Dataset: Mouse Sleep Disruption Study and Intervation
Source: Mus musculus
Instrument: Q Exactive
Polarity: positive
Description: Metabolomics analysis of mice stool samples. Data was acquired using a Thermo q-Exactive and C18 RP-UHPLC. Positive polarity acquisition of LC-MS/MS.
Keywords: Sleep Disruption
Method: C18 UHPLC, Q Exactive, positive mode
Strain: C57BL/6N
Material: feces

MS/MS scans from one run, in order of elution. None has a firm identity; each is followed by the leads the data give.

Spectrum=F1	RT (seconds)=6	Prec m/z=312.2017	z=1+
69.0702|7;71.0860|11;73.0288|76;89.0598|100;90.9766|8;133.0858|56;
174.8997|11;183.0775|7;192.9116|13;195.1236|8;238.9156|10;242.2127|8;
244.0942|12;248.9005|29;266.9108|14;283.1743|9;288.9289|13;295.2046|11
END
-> Ion C13H30NO7+, likely [M+NH4]+ of C13H26O7; structure open. This scan alone may not settle the call. Estimated probability 0.84.
Peaks:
  283.1743 = C12H27O7+ loss of CH3N
  195.1236 = C8H19O5+
  133.0858 = C6H13O3+
  89.0598 = C4H9O2+
  73.0288 = C3H5O2+
  71.0860 = C5H11+
  69.0702 = C5H9+
Candidates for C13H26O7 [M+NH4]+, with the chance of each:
  O=CCCOCCOCCOCCOCCOCCO (in silico), p=14%
  OCCOCCOCCOCCOCCOCC1CO1, p=5%
  something else, p=81%

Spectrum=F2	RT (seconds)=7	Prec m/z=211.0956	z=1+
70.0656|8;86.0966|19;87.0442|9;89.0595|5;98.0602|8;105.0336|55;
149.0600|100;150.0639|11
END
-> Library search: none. No confident formula. By mass alone: 87.0442 C4H7O2+, 70.0656 C4H8N+.

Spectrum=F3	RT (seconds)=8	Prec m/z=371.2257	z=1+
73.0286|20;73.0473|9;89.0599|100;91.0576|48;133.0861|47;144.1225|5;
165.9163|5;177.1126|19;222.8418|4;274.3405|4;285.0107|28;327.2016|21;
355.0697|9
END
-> [M+H]+ of C16H34O9, probably Octaethylene glycol, OCCOCCOCCOCCOCCOCCOCCOCCO. Estimated probability 0.89.
Peaks:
  327.2016 = C14H31O8+ loss of C2H4O
  177.1126 = C8H17O4+
  133.0861 = C6H13O3+
  89.0599 = C4H9O2+
  73.0286 = C3H5O2+
Candidates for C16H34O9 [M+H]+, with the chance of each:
  Octaethylene glycol, OCCOCCOCCOCCOCCOCCOCCOCCO, p=89%
  something else, p=11%

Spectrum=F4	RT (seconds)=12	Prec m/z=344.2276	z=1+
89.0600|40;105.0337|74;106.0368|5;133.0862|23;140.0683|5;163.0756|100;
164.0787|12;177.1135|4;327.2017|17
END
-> [M+NH4]+ of C14H30O8, probably heptaethylene glycol, OCCOCCOCCOCCOCCOCCOCCO. Estimated probability 0.88.
Peaks:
  327.2017 = C14H31O8+ loss of NH3
  163.0756 = C10H11O2+
  133.0862 = C6H13O3+
  105.0337 = C7H5O+
  89.0600 = C4H9O2+
Candidates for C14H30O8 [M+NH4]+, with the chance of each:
  heptaethylene glycol, OCCOCCOCCOCCOCCOCCOCCO, p=88%
  something else, p=12%

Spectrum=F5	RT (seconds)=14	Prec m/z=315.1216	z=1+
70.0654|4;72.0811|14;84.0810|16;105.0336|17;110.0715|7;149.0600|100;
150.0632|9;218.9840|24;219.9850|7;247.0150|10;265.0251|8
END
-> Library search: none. No confident formula. By mass alone: 84.0810 C5H10N+, 72.0811 C4H10N+.

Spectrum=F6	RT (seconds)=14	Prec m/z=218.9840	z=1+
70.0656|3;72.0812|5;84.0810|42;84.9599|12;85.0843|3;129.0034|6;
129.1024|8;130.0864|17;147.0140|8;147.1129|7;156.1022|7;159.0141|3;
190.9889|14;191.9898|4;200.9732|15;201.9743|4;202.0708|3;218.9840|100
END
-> Best ion formula, uncertain: C7H4N2NaO3S+. The call may need more than this one scan.

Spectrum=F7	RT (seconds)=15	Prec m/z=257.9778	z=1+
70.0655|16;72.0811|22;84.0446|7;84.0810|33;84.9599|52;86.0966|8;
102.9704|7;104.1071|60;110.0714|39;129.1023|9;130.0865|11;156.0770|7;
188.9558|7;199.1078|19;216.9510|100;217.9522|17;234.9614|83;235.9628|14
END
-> Likely inorganic or metal-containing ion. This scan alone may not settle the call. Estimated probability 0.74.

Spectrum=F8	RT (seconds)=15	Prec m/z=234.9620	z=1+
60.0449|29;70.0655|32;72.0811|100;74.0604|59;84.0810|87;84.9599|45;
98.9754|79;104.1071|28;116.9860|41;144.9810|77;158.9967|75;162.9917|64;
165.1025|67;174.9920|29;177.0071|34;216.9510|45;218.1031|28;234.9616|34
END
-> Likely inorganic or metal-containing ion. This scan alone may not settle the call. Estimated probability 0.77.

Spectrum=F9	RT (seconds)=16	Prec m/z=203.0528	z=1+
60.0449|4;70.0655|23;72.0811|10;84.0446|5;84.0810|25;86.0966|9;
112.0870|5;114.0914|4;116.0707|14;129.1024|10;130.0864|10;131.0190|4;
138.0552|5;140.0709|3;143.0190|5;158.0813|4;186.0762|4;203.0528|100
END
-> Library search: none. No confident formula. By mass alone: 84.0446 C4H6NO+, 60.0449 C2H6NO+.

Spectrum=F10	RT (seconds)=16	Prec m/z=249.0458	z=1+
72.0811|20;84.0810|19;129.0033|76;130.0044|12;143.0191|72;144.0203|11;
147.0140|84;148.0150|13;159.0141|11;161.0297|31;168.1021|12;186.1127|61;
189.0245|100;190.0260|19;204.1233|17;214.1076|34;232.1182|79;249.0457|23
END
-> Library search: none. No confident formula. Mass differences fit C2H4O2 to 189.0245.

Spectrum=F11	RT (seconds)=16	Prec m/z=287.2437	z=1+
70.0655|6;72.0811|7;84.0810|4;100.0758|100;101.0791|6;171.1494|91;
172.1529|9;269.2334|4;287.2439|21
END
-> [M+H]+ of C14H30N4O2, probably N1,N12-Diacetylspermine, CC(=O)NCCCNCCCCNCCCNC(C)=O. Estimated probability 0.73.
Peaks:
  287.2439 = C14H31N4O2+ (precursor)
  269.2334 = C14H29N4O+ loss of H2O
  171.1494 = C9H19N2O+
  100.0758 = C5H10NO+
  84.0810 = C5H10N+
  72.0811 = C4H10N+
  70.0655 = C4H8N+
Candidates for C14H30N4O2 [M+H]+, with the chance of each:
  N1,N12-Diacetylspermine, CC(=O)NCCCNCCCCNCCCNC(C)=O, p=73%
  something else, p=27%

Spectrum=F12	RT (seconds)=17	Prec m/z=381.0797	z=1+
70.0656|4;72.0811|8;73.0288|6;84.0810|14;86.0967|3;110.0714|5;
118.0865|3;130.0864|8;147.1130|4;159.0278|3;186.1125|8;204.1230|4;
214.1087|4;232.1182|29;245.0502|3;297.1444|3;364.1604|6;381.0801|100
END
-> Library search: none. No confident formula. By mass alone: 118.0865 C5H12NO2+, 86.0967 C5H12N+, 84.0810 C5H10N+, 73.0288 C3H5O2+, 72.0811 C4H10N+, 70.0656 C4H8N+.

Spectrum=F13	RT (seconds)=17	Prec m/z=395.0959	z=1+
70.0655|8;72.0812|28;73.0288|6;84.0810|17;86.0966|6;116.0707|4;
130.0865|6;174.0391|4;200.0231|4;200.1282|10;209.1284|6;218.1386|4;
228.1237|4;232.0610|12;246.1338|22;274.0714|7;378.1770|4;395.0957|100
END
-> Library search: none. Ranked ion formulas (unconfirmed): C12H20N4O9P+ (score 0.09, explains 96%). By mass alone: 116.0707 C5H10NO2+, 86.0966 C5H12N+, 84.0810 C5H10N+, 73.0288 C3H5O2+, 72.0812 C4H10N+, 70.0655 C4H8N+.

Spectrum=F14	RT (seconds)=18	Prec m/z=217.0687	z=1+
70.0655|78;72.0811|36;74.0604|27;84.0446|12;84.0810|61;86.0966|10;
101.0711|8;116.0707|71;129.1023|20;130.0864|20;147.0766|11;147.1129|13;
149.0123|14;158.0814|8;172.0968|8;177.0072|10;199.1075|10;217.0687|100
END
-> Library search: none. No confident formula. By mass alone: 101.0711 C4H9N2O+, 84.0446 C4H6NO+, 74.0604 C3H8NO+, 70.0655 C4H8N+.

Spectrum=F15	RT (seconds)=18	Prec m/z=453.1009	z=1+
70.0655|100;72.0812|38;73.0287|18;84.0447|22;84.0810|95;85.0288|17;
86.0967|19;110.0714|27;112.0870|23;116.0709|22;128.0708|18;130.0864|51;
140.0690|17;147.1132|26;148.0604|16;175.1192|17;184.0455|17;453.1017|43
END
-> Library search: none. No confident formula. By mass alone: 116.0709 C5H10NO2+, 86.0967 C5H12N+, 85.0288 C4H5O2+, 84.0810 C5H10N+, 84.0447 C4H6NO+, 73.0287 C3H5O2+, 72.0812 C4H10N+, 70.0655 C4H8N+.
